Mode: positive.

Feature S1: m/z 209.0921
mz:114.0920 int:100
mz:109.0766 int:94 [C6H9N2+ (C4H4O3 lost)]
mz:101.0603 int:80 [C5H9O2+ (C5H4N2O lost)]
mz:163.0958 int:71
mz:100.0762 int:42 [C5H10NO+ (C5H3NO2 lost)]
mz:55.0545 int:37 [C4H7+ (C6H6N2O3 lost)]
mz:125.0434 int:37
mz:81.0340 int:36 [C5H5O+ (C5H8N2O2 lost)]
mz:181.0981 int:34 [C9H13N2O2+ (CO lost)]
mz:87.0445 int:33 [C4H7O2+ (C6H6N2O lost)]
mz:123.0923 int:29 [C7H11N2+ (C3H2O3 lost)]
mz:124.0401 int:27 [C6H6NO2+ (C4H7NO lost)]
mz:191.0826 int:27 [C10H11N2O2+ (H2O lost)]
mz:191.0912 int:22
mz:84.0813 int:21 [C5H10N+ (C5H3NO3 lost)]
mz:70.0655 int:18 [C4H8N+ (C6H5NO3 lost)]
mz:84.0448 int:14 [C4H6NO+ (C6H7NO2 lost)]
mz:163.0876 int:14 [C9H11N2O+ (CH2O2 lost)]
mz:83.0496 int:14 [C5H7O+ (C5H6N2O2 lost)]
mz:110.0607 int:13 [C6H8NO+ (C4H5NO2 lost)]
mz:71.0497 int:12 [C4H7O+ (C6H6N2O2 lost)]
mz:86.0968 int:11
Call: Likely formula C10H12N2O3 ([M+H]+, ion C10H13N2O3+). Estimated probability 0.80. Collision energy 30.

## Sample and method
Mass spectrometer: Thermo Orbitrap Exploris 480
Preparation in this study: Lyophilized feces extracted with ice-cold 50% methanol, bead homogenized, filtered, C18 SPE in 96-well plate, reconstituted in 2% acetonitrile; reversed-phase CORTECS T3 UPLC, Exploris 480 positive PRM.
This injection: clinical group: healthy control; material: feces; extract: 50% methanol, C18 solid phase extraction; sample source: Fecal sample; chromatography: Reversed phase; CORTECS UPLC T3 (50 x 2.1mm, 1.6um)
Data set: Fast Targeted Metabolomics for Analyzing Metabolic Diversity of Bacterial Indole Derivatives - fecal samples
Accession: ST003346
